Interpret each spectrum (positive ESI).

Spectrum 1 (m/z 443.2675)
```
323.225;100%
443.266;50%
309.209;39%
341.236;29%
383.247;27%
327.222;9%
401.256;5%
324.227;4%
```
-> Losses from the precursor: C2H4O2 to 383.247. Formula candidates: C20H45O6P2+ (94% of fragment height). It comes off at 3.3 min.

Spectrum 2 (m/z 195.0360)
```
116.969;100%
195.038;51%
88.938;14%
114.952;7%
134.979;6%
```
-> Likely inorganic or metal-containing ion. Estimated probability 0.80. It comes off at 3.3 min.

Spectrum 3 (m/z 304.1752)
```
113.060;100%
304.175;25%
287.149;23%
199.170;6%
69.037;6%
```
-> Likely C=C(C)C(=O)OCCOCCOCCOC(=O)C(=C)C (C14H22O6, [M+NH4]+). Likely class: Carboxylic acids and derivatives. Estimated probability 0.79. It comes off at 3.3 min.
Candidates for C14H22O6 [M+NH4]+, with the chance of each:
- C=C(C)C(=O)OCCOCCOCCOC(=O)C(=C)C 0.79
- something else 0.21
Peak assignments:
- m/z 304.175 C14H26NO6+ precursor
- m/z 287.149 C14H23O6+ (NH3 lost)
- m/z 199.170 C12H23O2+
- m/z 113.060 C6H9O2+ from *CCOC(=O)C(=C)C

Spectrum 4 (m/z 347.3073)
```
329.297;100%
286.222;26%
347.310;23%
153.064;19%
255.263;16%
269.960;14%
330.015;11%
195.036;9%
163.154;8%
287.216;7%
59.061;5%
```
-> [M+H]+ of C20H43O2P; a weak lead is didecylphosphinic acid, CCCCCCCCCCP(=O)(O)CCCCCCCCCC or something close to it. This scan alone may not settle the call. Estimated probability 0.52. It comes off at 3.3 min.
Candidates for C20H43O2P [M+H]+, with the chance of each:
- didecylphosphinic acid, CCCCCCCCCCP(=O)(O)CCCCCCCCCC 0.52
- something else 0.48

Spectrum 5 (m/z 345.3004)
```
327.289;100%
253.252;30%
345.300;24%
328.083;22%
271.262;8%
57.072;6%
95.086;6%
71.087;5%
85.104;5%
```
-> Tentatively the lipid MG 17:0 (C20H40O4, [M+H]+). Estimated probability 0.62. It comes off at 3.4 min.
Peak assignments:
- m/z 345.300 C20H41O4+ precursor
- m/z 327.289 C20H39O3+ (H2O lost)
- m/z 271.262 C17H35O2+ (C3H6O2 lost)
- m/z 253.252 C17H33O+ (C3H8O3 lost)
- m/z 95.086 C7H11+

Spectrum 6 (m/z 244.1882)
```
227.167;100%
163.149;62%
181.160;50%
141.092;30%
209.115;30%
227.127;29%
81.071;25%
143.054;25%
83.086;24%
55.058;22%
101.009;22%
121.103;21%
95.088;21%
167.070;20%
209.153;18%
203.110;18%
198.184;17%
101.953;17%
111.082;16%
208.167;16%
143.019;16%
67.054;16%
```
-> Losses from the precursor: H2O + NH3 to 209.153, 2 H2O to 208.167, CH2O2 to 198.184. It comes off at 3.4 min.

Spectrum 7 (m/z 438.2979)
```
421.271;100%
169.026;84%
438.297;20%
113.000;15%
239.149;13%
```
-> Losses from the precursor: NH3 to 421.271. Formula candidates: C21H45NO6P+ (88% of fragment height). If C21H45NO6P+: peaks explained: 421.271 C21H42O6P+, 169.026 C4H10O5P+, 113.000 CH6O4P+. It comes off at 3.4 min.

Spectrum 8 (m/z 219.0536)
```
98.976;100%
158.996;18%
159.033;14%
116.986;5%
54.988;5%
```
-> Likely metal adduct ion. Estimated probability 0.60. It comes off at 3.5 min.

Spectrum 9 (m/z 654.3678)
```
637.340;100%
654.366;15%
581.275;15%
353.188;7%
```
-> Formula candidates: C36H52N3O8+ (100% of fragment height). It comes off at 3.5 min.

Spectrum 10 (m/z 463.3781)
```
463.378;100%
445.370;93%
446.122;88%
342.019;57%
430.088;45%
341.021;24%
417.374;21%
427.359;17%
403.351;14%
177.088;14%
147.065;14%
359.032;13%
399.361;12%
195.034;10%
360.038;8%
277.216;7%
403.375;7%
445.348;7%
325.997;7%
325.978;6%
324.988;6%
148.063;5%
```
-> Ion formula C29H51O4+; adduct and structure open. This scan alone may not settle the call. It comes off at 3.6 min.

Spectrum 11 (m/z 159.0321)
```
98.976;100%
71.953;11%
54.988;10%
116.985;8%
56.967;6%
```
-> Likely inorganic or metal-containing ion. Estimated probability 0.80. It comes off at 3.7 min.

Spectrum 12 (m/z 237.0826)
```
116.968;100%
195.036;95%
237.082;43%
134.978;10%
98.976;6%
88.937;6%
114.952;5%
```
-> Likely calcium adduct ion: CaC8H21O3S+. Estimated probability 0.93. It comes off at 3.7 min.

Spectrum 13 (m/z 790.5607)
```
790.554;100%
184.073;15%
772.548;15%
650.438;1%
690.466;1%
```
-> Best ion formula, uncertain: C42H81NO10P+. Likely class: Glycerophospholipids. Estimated probability 0.90. It comes off at 3.7 min.
Peak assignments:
- m/z 790.554 C42H81NO10P+ precursor
- m/z 772.548 C42H79NO9P+ (H2O lost)
- m/z 690.466 C36H69NO9P+
- m/z 650.438 C33H65NO9P+
- m/z 184.073 C5H15NO4P+

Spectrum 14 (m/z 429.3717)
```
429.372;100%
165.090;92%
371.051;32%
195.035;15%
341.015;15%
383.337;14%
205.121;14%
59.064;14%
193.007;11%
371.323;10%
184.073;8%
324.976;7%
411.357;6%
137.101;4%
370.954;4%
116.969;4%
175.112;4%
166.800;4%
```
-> Best ion formula, uncertain: C29H49O2+. This scan alone may not settle the call. It comes off at 3.8 min.

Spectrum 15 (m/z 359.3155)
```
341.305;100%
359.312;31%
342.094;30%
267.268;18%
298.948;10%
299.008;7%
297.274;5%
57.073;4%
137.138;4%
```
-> Tentatively the lipid MG 18:0 (C21H42O4, [M+H]+). This scan alone may not settle the call. Estimated probability 0.69. It comes off at 3.8 min.
Peak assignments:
- m/z 359.312 C21H43O4+ precursor
- m/z 341.305 C21H41O3+ (H2O lost)
- m/z 267.268 C18H35O+ (C3H8O3 lost)

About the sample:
Organism or sample type: Homo sapiens
Sample: method: positive mode QTOF; clinical group: healthy control; material: fasted plasma
Project: Metabolomics Workbench ST000664 - GNPS - Nutritional Psychiatric Illness Studies
